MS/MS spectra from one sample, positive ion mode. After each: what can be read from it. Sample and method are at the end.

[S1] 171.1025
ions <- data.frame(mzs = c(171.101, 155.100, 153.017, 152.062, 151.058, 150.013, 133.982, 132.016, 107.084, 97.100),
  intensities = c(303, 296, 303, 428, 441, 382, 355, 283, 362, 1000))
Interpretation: Ion formula probably C9H15O3+. This scan alone may not settle the call. Some main peaks are unassigned, so the spectrum may be mixed. Eluted at 3.2 min.

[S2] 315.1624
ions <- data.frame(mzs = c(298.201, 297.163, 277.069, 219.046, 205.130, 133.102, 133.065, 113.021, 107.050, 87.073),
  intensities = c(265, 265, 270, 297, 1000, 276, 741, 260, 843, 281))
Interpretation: Ion C19H23O4+, likely [M+H]+ of C19H22O4; structure open. Some main peaks are unassigned, so the spectrum may be mixed. Eluted at 3.3 min.

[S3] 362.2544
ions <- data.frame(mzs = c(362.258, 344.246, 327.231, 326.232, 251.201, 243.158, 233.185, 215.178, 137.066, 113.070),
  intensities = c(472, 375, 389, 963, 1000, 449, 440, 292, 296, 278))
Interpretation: Candidate ion formulas, none certain: C18H36NO6+ 0.38. Losses from the precursor: 2 H2O to 326.232. Eluted at 3.3 min.

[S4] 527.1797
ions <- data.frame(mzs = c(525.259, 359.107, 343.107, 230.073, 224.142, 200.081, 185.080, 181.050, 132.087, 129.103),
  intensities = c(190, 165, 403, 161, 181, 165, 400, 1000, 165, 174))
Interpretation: Small ions: 129.103 C6H13N2O+. Eluted at 3.4 min.

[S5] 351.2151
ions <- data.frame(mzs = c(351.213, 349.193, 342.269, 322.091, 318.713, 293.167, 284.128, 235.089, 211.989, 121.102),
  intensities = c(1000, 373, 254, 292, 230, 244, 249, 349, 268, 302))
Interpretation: Small ions: 121.102 C9H13+. Eluted at 3.5 min.

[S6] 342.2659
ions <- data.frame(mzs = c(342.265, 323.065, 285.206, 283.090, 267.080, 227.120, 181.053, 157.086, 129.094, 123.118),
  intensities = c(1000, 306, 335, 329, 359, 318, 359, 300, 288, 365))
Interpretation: Ion formula probably C19H36NO4+. Some main peaks are unassigned, so the spectrum may be mixed. Eluted at 3.7 min.

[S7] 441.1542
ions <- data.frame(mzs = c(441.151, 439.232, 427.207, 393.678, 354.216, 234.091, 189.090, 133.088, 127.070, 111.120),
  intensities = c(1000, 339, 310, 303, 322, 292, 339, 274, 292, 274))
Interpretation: Ion formula probably C22H26NaO8+. This ion alone may not settle the call. Some main peaks are unassigned, so the spectrum may be mixed. Eluted at 3.7 min.

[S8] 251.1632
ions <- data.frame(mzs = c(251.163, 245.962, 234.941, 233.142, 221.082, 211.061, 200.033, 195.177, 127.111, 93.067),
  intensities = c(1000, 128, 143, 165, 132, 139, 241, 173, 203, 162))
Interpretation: Ion formula probably C13H24NaO3+. This ion alone may not settle the call. Eluted at 4.0 min.

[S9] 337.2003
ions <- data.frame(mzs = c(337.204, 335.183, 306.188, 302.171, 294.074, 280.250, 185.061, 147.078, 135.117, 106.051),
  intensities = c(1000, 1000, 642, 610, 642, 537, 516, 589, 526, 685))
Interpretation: Small ions: 135.117 C10H15+. Eluted at 4.1 min.

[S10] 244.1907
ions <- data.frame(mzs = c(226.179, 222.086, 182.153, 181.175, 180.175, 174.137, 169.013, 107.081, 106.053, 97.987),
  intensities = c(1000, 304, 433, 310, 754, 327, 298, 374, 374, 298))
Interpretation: Not annotated. Eluted at 4.1 min.

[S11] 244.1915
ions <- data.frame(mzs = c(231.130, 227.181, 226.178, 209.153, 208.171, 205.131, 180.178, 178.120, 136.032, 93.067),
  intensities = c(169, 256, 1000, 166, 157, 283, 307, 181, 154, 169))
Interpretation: Ion C13H26NO3+, likely [M+H]+ of C13H25NO3; structure open. Some main peaks are unassigned, so the spectrum may be mixed. Eluted at 4.2 min.

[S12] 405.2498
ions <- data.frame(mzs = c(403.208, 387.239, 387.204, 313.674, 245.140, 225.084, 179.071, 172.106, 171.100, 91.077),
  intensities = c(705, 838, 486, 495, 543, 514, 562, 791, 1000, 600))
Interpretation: Ion formula probably C21H35F2O5+. This scan alone may not settle the call. Some main peaks are unassigned, so the spectrum may be mixed. Eluted at 4.3 min.

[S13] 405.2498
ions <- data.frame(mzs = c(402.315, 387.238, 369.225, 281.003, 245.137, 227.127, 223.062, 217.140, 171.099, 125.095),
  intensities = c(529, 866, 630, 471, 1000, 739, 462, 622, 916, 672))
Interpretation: Ion formula probably C21H35F2O5+. This scan alone may not settle the call. Eluted at 4.3 min.

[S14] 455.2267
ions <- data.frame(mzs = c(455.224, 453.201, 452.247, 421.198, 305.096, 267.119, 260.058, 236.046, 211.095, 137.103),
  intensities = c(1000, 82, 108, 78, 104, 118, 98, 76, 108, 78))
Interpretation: Ion formula probably C21H36NaO9+. This ion alone may not settle the call. Eluted at 4.4 min.

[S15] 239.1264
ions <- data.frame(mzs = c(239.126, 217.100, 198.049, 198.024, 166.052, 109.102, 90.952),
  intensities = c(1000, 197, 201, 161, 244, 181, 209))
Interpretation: Ion formula probably C11H20NaO4+. This ion alone may not settle the call. Eluted at 4.4 min.

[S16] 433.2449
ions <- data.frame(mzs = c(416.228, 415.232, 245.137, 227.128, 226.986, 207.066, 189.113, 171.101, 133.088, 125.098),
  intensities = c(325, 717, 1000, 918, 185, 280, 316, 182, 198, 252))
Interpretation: Composition C21H37O9+; not identified further. This scan alone may not settle the call. Eluted at 4.4 min.

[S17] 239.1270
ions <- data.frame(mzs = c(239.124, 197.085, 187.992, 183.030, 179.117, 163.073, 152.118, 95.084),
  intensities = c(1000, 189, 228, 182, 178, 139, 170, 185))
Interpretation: Ion formula probably C11H20NaO4+. This ion alone may not settle the call. Eluted at 4.4 min.

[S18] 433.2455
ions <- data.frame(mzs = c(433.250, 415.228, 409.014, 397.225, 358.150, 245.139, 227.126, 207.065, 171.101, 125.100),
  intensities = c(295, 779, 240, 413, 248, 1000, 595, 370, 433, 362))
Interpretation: Ion formula probably C21H37O9+. Eluted at 4.4 min.

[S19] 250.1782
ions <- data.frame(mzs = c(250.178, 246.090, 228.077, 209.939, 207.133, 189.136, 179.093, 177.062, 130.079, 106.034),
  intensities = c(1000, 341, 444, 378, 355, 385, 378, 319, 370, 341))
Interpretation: Ion formula probably C13H25NNaO2+. This ion alone may not settle the call. Some main peaks are unassigned, so the spectrum may be mixed. Eluted at 4.4 min.

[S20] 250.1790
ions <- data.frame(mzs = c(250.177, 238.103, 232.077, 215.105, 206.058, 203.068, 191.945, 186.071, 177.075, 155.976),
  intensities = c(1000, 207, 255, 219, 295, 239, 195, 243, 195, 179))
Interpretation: Composition C13H25NNaO2+; not identified further. This ion alone may not settle the call. Some main peaks are unassigned, so the spectrum may be mixed. Eluted at 4.5 min.

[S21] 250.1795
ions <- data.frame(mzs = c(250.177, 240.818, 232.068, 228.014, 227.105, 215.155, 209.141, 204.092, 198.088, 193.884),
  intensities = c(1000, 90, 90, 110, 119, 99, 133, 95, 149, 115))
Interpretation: Composition C13H25NNaO2+; not identified further. This ion alone may not settle the call. Eluted at 4.5 min.

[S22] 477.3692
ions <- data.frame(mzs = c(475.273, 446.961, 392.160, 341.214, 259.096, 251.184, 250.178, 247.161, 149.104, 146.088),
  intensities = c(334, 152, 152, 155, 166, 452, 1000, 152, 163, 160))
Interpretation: Composition C26H50N2NaO4+; not identified further. This ion alone may not settle the call. Eluted at 4.5 min.

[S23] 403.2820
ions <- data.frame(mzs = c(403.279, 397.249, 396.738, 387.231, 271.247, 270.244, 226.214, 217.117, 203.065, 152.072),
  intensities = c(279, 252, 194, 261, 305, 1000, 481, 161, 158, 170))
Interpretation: Small ions: 152.072 C8H10NO2+. Eluted at 4.5 min.

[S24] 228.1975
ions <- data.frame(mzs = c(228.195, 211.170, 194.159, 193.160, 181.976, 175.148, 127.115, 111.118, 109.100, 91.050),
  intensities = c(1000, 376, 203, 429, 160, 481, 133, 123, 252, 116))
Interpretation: Composition C13H26NO2+; not identified further. Eluted at 4.5 min.

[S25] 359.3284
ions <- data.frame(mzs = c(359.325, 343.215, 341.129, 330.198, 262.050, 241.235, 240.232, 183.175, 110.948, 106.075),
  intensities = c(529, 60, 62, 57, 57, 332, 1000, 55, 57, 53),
  annotation = c("C20H43N2O3+ (precursor)", NA, NA, NA, NA, NA, "C15H30NO+", "C12H23O+", NA, NA))
Interpretation: [M]+ of C20H43N2O3; a weak lead is CCCCCCCCCCCC(=O)NCCC[N+](C)(C)CC(O)CO or something close to it. Likely class: Fatty Acyls. This scan alone may not settle the call. Eluted at 4.5 min.
Ranked candidates for C20H43N2O3 [M]+: CCCCCCCCCCCC(=O)NCCC[N+](C)(C)CC(O)CO (0.68); not listed (0.32)

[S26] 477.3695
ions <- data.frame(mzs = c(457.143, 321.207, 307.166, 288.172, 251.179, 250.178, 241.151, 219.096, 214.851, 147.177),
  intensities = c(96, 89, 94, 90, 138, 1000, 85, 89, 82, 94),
  annotation = c(NA, NA, NA, NA, NA, NA, "C10H22N2NaO3+", NA, NA, NA))
Interpretation: [2M+Na]+ of C13H25NO2; best candidate, uncertain: 1-(heptan-2-ylamino)cyclopentane-1-carboxylic acid, CCCCCC(C)NC1(C(=O)O)CCCC1. This ion alone may not settle the call. Eluted at 4.6 min.

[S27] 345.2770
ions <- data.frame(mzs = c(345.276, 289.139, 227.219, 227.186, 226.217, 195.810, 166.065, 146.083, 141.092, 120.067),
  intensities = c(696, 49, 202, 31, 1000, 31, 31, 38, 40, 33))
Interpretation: Candidate ion formulas, none certain: C18H37N2O4+ 0.27. Eluted at 4.6 min.

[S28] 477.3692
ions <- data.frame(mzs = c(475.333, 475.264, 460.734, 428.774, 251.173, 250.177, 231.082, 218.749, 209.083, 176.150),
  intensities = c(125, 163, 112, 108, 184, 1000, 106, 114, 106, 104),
  annotation = c(NA, NA, NA, NA, "C12H24N2NaO2+", "C13H25NNaO2+", NA, NA, NA, NA))
Interpretation: [2M+Na]+ of C13H25NO2; best candidate, uncertain: 1-(heptan-2-ylamino)cyclopentane-1-carboxylic acid, CCCCCC(C)NC1(C(=O)O)CCCC1. This ion alone may not settle the call. Eluted at 4.6 min.

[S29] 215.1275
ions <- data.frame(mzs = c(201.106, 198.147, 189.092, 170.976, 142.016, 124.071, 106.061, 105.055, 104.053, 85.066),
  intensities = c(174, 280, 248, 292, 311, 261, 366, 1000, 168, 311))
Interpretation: Small ions: 105.055 C4H9O3+, 85.066 C5H9O+. Eluted at 4.8 min.

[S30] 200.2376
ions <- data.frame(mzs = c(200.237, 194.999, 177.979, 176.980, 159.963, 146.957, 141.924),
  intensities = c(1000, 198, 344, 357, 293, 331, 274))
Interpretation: Ion formula probably C13H30N+. This scan alone may not settle the call. Some main peaks are unassigned, so the spectrum may be mixed. Eluted at 4.8 min.

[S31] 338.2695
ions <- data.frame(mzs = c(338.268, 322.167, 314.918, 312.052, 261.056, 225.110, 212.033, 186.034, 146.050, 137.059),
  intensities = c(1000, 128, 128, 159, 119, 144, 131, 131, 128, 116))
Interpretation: Ion formula probably C18H37NNaO3+. This ion alone may not settle the call. Eluted at 4.9 min.

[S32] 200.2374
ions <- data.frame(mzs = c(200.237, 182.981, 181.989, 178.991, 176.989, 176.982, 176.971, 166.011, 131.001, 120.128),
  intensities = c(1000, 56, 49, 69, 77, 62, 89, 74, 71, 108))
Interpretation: Ion formula probably C13H30N+. This scan alone may not settle the call. Eluted at 4.9 min.

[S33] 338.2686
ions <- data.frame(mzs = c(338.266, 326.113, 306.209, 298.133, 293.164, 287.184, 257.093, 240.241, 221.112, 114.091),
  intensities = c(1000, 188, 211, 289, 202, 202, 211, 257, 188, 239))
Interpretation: Ion formula probably C18H37NNaO3+. This ion alone may not settle the call. Eluted at 4.9 min.

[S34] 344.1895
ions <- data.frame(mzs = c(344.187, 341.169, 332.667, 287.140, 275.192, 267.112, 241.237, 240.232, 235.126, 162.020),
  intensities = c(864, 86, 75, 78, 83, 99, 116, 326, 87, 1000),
  annotation = c("C15H31NNaO4S+ (precursor)", NA, NA, NA, NA, NA, NA, "C15H30NO+", NA, NA))
Interpretation: Ion formula probably C15H31NNaO4S+. Eluted at 5.0 min.
Ranked candidates for C15H31NO4S [M+Na]+: 2-[dodecanoyl(methyl)amino]ethanesulfonic acid, CCCCCCCCCCCC(=O)N(C)CCS(=O)(=O)O (0.12); Tau-C13:0, CCCCCCCCCCCCC(=O)NCCS(=O)(=O)O (in silico) (0.08); not listed (0.80)

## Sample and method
Organism: Homo sapiens
MS platform: maXis
Method: C18 reverse phase, ESI positive, maXis
Extract: ethanol-water (1:1)
Clinical group: healthy
Material: hand skin swab
Study: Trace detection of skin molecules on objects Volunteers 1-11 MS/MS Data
